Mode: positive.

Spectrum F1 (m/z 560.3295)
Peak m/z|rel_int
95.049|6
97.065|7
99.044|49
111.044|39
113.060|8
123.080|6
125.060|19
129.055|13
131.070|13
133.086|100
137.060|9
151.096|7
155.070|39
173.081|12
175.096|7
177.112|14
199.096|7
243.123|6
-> Likely formula C24H46O13 ([M+NH4]+, ion C24H50NO13+). Confidence 0.80. Eluted at 3.0 min.
Assigned peaks: 95.049: C6H7O+ | 97.065: C6H9O+ | 99.044: C5H7O2+ | 111.044: C6H7O2+ | 113.060: C6H9O2+ | 123.080: C8H11O+ | 125.060: C7H9O2+ | 129.055: C6H9O3+ | 131.070: C6H11O3+ | 133.086: C6H13O3+ | 137.060: C8H9O2+ | 151.096: C6H15O4+ | 155.070: C8H11O3+ | 173.081: C8H13O4+ | 175.096: C8H15O4+ | 177.112: C8H17O4+ | 199.096: C10H15O4+ | 243.123: C12H19O5+

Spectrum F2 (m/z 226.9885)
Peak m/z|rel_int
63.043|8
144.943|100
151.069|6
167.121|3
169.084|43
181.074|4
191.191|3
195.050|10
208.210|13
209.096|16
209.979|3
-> Probably not a sample metabolite as such: salt cluster ion, C4H7O5Na4+. A better scan would help confirm this. Confidence 0.95. Eluted at 3.3 min.

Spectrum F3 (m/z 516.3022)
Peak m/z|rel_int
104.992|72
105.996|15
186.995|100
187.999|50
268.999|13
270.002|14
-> Tentative composition C22H46NO12+. A better scan would help confirm this. Confidence 0.79. Eluted at 3.2 min.

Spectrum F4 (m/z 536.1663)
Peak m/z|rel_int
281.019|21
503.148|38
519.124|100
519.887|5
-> Reads as siloxane background ion. A better scan would help confirm this. Confidence 0.93. Eluted at 3.4 min.

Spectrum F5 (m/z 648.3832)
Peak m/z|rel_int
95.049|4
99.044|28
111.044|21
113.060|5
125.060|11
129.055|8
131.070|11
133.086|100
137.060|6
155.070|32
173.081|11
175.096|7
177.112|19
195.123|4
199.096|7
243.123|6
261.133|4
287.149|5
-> Tentative composition C28H58NO15+. A better scan would help confirm this. Confidence 0.74. Eluted at 3.0 min.
Assigned peaks: 99.044: C5H7O2+ | 111.044: C6H7O2+ | 113.060: C6H9O2+ | 125.060: C7H9O2+ | 129.055: C6H9O3+ | 131.070: C6H11O3+ | 133.086: C6H13O3+ | 137.060: C8H9O2+ | 155.070: C8H11O3+ | 173.081: C8H13O4+ | 175.096: C8H15O4+ | 177.112: C8H17O4+ | 195.123: C8H19O5+ | 199.096: C10H15O4+ | 243.123: C12H19O5+ | 261.133: C12H21O6+ | 287.149: C14H23O6+

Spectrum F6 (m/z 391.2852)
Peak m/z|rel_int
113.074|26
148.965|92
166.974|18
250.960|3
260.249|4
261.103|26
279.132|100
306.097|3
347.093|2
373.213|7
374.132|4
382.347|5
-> Tentative composition C24H39O4+. A better scan would help confirm this. Much of the strong signal is not assigned to this ion. Eluted at 3.4 min.

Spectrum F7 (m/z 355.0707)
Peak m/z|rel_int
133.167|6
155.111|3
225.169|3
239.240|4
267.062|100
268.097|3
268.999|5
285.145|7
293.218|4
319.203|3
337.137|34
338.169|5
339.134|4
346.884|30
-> Reads as siloxane background ion. A better scan would help confirm this. Confidence 0.93. Eluted at 3.6 min.

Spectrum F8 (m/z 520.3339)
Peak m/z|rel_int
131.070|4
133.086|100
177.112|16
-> [M+NH4]+ of C22H46O12, probably undecaethylene glycol, OCCOCCOCCOCCOCCOCCOCCOCCOCCOCCOCCO. Likely class: Organooxygen compounds. Confidence 0.87. Eluted at 3.7 min.
Ranked candidates for C22H46O12 [M+NH4]+: undecaethylene glycol, OCCOCCOCCOCCOCCOCCOCCOCCOCCOCCOCCO (87%) | none of these (13%)
Assigned peaks: 131.070: C6H11O3+ | 133.086: C6H13O3+ (piece *CCOCCOCCO) | 177.112: C8H17O4+ (piece *CCOCCOCCOCCO)

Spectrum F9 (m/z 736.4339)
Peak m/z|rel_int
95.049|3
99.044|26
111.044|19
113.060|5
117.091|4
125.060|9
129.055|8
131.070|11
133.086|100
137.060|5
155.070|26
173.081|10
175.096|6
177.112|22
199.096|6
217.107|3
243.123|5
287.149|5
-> Tentative composition C32H66NO17+. Confidence 0.57. Eluted at 3.1 min.
Assigned peaks: 99.044: C5H7O2+ | 111.044: C6H7O2+ | 113.060: C6H9O2+ | 117.091: C6H13O2+ | 125.060: C7H9O2+ | 129.055: C6H9O3+ | 131.070: C6H11O3+ | 133.086: C6H13O3+ | 137.060: C8H9O2+ | 155.070: C8H11O3+ | 173.081: C8H13O4+ | 175.096: C8H15O4+ | 177.112: C8H17O4+ | 199.096: C10H15O4+ | 243.123: C12H19O5+ | 287.149: C14H23O6+

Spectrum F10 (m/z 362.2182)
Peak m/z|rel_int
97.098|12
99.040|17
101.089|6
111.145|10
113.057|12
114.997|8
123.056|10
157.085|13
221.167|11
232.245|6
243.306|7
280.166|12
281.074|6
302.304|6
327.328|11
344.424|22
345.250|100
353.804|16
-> Ion formula C17H32NO7+; adduct and structure open. A better scan would help confirm this. Much of the strong signal is not assigned to this ion. Eluted at 3.1 min.

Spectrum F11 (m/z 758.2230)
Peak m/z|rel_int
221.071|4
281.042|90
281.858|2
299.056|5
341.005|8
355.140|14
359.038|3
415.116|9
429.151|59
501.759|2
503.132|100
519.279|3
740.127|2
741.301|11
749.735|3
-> Reads as siloxane background ion. A better scan would help confirm this. Confidence 0.93. Eluted at 3.6 min.

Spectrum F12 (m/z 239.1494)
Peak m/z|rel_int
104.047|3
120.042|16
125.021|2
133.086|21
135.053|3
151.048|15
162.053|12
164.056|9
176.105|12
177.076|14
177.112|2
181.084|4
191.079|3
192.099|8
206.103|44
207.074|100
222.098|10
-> Tentative composition C10H23O6+. A better scan would help confirm this. Eluted at 3.2 min.

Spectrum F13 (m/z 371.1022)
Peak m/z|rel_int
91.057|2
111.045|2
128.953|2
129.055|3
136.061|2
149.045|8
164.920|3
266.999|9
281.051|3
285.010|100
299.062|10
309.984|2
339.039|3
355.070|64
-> Reads as siloxane background ion. A better scan would help confirm this. Confidence 0.93. Eluted at 3.5 min.

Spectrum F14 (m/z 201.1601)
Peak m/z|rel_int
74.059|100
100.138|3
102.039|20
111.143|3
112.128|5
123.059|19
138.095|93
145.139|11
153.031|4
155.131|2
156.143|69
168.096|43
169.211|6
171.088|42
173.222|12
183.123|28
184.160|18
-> Tentative composition C10H21N2O2+. A better scan would help confirm this. Much of the strong signal is not assigned to this ion. Eluted at 3.8 min.

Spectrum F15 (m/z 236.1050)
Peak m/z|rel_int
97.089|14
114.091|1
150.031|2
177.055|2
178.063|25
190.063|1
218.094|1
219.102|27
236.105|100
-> Formula candidates: C9H19NO4P+, score 0.15; C11H14N3O3+, score 0.12. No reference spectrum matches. Eluted at 3.0 min.

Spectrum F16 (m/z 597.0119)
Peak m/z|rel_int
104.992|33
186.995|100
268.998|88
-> Probably not a sample metabolite as such: salt cluster ion, C14H21O14Na8+. Confidence 0.94. Eluted at 3.2 min.

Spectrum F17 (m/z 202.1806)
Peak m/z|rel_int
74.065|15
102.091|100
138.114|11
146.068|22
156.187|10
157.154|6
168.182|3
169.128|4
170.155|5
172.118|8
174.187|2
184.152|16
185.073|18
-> Likely formula C11H23NO2 ([M+H]+, ion C11H24NO2+). Confidence 0.75. Eluted at 3.7 min.
Assigned peaks: 102.091: C5H12NO+ loss of C6H12O | 170.155: C10H20NO+ loss of CH4O

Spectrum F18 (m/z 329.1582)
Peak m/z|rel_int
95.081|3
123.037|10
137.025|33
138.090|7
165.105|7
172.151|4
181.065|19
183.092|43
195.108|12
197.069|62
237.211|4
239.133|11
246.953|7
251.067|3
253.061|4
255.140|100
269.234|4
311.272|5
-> Tentative composition C14H26NaO7+. A better scan would help confirm this. Much of the strong signal is not assigned to this ion. Eluted at 3.3 min.

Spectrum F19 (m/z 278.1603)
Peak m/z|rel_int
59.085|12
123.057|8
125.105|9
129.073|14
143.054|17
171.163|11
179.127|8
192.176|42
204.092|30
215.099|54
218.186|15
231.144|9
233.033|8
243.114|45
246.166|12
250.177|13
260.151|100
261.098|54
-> Precursor loses H2O to 260.151. By mass alone: 59.085 C4H11+. No confident formula. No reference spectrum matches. Eluted at 4.0 min.

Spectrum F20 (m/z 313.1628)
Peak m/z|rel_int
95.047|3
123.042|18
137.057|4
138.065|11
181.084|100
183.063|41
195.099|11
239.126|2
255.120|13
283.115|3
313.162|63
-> Likely formula C14H26O6 ([M+Na]+, ion C14H26NaO6+). Confidence 0.89. Eluted at 3.9 min.
Assigned peaks: 123.042: C5H8NaO2+ loss of C9H18O4 | 181.084: C8H14NaO3+ loss of C6H12O3 | 183.063: C7H12NaO4+ loss of C7H14O2 | 195.099: C9H16NaO3+ loss of C5H10O3 | 255.120: C11H20NaO5+ loss of C3H6O | 313.162: C14H26NaO6+ precursor

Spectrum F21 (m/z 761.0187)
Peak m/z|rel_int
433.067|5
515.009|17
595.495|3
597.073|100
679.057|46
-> Probably not a sample metabolite as such: salt cluster ion, C18H27O18Na10+. A better scan would help confirm this. Confidence 0.84. Eluted at 3.2 min.

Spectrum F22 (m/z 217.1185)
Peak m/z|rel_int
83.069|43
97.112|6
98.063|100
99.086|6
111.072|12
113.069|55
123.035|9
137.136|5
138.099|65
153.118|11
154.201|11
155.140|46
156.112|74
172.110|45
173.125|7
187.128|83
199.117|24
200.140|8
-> Ion formula C9H17N2O4+; adduct and structure open. A better scan would help confirm this. Much of the strong signal is not assigned to this ion. Eluted at 3.9 min.

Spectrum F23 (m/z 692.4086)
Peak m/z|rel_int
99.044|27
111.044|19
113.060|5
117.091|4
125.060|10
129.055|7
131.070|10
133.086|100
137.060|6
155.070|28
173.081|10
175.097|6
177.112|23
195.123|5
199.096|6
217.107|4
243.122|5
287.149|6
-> Tentative composition C30H62NO16+. Confidence 0.52. Eluted at 3.1 min.
Assigned peaks: 99.044: C5H7O2+ | 111.044: C6H7O2+ | 113.060: C6H9O2+ | 117.091: C6H13O2+ | 125.060: C7H9O2+ | 129.055: C6H9O3+ | 131.070: C6H11O3+ | 133.086: C6H13O3+ | 137.060: C8H9O2+ | 155.070: C8H11O3+ | 173.081: C8H13O4+ | 175.097: C8H15O4+ | 177.112: C8H17O4+ | 195.123: C8H19O5+ | 199.096: C10H15O4+ | 243.122: C12H19O5+ | 287.149: C14H23O6+

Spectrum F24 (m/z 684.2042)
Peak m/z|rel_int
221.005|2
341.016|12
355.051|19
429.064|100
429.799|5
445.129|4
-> Reads as siloxane background ion. A better scan would help confirm this. Confidence 0.93. Eluted at 3.4 min.

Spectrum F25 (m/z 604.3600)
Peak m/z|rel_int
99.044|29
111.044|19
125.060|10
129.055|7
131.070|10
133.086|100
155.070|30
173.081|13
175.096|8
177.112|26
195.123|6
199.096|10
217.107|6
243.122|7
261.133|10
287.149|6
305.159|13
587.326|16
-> Tentative composition C26H54NO14+. A better scan would help confirm this. Confidence 0.69. Eluted at 3.0 min.
Assigned peaks: 99.044: C5H7O2+ | 111.044: C6H7O2+ | 125.060: C7H9O2+ | 129.055: C6H9O3+ | 131.070: C6H11O3+ | 133.086: C6H13O3+ | 155.070: C8H11O3+ | 173.081: C8H13O4+ | 175.096: C8H15O4+ | 177.112: C8H17O4+ | 195.123: C8H19O5+ | 199.096: C10H15O4+ | 217.107: C10H17O5+ | 243.122: C12H19O5+ | 261.133: C12H21O6+ | 287.149: C14H23O6+ | 305.159: C14H25O7+ | 587.326: C26H51O14+ loss of NH3

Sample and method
Sample origin: Homo sapiens
Mass spectrometer: LTQ Orbitrap Velos
This injection: method: lipidomics LC-MS/MS, HSST3 column, positive mode; time: 12 h; treatment: icMERS-CoV infection; material: primary lung fibroblasts
Title: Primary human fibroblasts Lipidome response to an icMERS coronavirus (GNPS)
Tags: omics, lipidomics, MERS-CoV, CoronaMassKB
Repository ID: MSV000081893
